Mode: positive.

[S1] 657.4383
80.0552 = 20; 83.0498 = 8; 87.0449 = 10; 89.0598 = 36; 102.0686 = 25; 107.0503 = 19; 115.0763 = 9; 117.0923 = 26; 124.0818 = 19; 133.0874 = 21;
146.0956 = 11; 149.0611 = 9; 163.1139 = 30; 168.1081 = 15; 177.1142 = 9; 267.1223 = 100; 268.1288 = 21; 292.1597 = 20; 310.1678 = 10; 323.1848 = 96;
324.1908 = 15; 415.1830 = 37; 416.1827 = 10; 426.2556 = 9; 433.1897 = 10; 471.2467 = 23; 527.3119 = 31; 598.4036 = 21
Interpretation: Composition C39H61O8+; not identified further. This scan alone may not settle the call. Retention 337 s.

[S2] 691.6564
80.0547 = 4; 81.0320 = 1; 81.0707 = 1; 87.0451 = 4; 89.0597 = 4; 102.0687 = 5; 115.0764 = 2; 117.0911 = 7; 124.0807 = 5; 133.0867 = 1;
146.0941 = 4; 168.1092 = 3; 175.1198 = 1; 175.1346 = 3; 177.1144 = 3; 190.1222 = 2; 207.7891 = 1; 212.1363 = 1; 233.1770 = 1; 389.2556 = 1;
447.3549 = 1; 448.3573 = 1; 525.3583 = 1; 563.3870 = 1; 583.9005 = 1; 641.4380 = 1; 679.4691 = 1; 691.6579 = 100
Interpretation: No annotation. Retention 416 s.

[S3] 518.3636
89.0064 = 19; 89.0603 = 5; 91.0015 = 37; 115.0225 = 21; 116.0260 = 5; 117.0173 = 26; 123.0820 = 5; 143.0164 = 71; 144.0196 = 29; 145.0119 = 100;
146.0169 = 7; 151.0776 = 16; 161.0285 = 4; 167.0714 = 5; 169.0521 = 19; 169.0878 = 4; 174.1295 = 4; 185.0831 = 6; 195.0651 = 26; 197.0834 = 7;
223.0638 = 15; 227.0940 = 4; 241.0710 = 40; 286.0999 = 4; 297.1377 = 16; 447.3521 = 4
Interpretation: Tentative composition C25H53NNaO8+. This ion alone may not settle the call. Retention 336 s.

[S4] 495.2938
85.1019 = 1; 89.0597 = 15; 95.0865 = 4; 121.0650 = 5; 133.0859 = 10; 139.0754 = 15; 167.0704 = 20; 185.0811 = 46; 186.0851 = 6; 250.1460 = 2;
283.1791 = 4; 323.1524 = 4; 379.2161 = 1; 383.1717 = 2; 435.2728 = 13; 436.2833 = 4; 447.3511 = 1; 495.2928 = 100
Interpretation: Main product ions: 185.0811 C9H13O4+, 167.0704 C9H11O3+, 139.0754 C8H11O2+, 133.0859 C6H13O3+, 121.0650 C8H9O+, 89.0597 C4H9O2+. C25H44NaO8+; most likely C25H44O8 as [M+Na]+. No structure assigned. Retention 336 s.

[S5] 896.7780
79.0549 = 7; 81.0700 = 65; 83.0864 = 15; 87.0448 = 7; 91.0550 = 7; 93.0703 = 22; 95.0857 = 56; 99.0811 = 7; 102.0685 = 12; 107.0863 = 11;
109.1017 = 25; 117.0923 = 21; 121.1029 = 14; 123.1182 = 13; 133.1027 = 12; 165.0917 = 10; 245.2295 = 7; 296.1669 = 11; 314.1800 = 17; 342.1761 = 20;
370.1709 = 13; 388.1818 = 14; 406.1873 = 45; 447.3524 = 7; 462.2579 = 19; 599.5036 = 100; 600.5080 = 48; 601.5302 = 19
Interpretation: Not annotated. Retention 381 s.

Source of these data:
Species: Zea mays
MS platform: Q-Exactive
Preparation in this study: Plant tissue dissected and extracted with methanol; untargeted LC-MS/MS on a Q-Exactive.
Material: corn plant tissue
Extract: methanol
Treatment: untreated control
Project: Corn-Bacillus Interaction V
Keywords: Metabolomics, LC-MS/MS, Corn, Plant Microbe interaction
